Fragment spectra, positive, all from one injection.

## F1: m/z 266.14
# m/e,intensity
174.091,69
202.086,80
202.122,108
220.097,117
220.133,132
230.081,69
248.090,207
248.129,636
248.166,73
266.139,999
No confident match or formula. Retention 2.7 min.

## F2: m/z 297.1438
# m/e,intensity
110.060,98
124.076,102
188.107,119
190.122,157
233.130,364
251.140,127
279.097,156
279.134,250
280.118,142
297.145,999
By mass alone: 124.076 C7H10NO+, 110.060 C6H8NO+. Retention 2.7 min.

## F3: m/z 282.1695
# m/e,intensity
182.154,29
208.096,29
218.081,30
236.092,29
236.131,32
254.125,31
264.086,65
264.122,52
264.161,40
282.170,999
No confident match or formula. Retention 2.6 min.

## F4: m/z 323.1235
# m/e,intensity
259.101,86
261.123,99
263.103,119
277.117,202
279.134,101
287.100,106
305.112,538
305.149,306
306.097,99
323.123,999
Unassigned. Retention 2.6 min.

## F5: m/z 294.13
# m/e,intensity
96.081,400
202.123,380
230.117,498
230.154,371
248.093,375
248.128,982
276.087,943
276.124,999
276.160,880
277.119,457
By mass alone: 96.081 C6H10N+. Retention 2.7 min.

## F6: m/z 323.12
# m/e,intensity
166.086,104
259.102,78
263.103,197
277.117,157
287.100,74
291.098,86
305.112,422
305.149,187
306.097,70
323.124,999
Unknown. Retention 2.7 min.

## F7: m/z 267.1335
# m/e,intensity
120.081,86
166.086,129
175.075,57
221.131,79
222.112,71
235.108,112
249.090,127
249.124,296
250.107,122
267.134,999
By mass alone: 120.081 C8H10N+. Commonly read as 120.081 (phenylalanine immonium), though other structures fit. Retention 2.5 min.

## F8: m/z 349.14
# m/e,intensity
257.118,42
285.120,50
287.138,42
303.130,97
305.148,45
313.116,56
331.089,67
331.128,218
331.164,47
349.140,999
No annotation. Retention 2.6 min.

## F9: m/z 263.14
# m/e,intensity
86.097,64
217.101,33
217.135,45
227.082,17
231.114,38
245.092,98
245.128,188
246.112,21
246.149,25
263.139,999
By mass alone: 86.097 C5H12N+. Commonly read as 86.097 (leucine or isoleucine immonium), though other structures fit. Retention 2.6 min.

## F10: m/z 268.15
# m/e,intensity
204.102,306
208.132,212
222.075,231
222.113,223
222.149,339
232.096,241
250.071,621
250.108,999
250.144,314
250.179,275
Not annotated. Retention 2.5 min.

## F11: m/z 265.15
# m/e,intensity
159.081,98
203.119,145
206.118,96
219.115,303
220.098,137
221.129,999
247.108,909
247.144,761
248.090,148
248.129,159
Not annotated. Retention 2.5 min.

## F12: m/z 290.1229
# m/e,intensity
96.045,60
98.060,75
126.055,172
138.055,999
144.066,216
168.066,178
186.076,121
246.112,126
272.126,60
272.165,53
By mass alone: 168.066 C8H10NO3+, 144.066 C6H10NO3+, 138.055 C7H8NO2+, 126.055 C6H8NO2+, 98.060 C5H8NO+, 96.045 C5H6NO+. Retention 2.6 min.

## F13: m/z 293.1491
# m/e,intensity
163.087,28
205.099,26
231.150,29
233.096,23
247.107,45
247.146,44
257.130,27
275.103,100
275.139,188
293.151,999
Unknown. Retention 2.7 min.

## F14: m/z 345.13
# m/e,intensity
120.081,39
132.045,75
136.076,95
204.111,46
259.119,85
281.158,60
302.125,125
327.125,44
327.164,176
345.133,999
By mass alone: 136.076 C8H10NO+, 120.081 C8H10N+. Commonly read as 136.076 (tyrosine immonium), 120.081 (phenylalanine immonium), though other structures fit. Retention 2.6 min.

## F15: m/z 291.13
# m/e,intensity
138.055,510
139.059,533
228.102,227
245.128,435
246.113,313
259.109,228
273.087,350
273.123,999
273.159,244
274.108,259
By mass alone: 138.055 C7H8NO2+. Retention 2.6 min.

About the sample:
Source given for the study: environmental samples
MS platform: Q Exactive
Method: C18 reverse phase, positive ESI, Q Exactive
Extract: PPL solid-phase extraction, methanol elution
Latitude and longitude as deposited: 34.85 N, 121.43 W
Material: seawater dissolved organic matter
Dataset: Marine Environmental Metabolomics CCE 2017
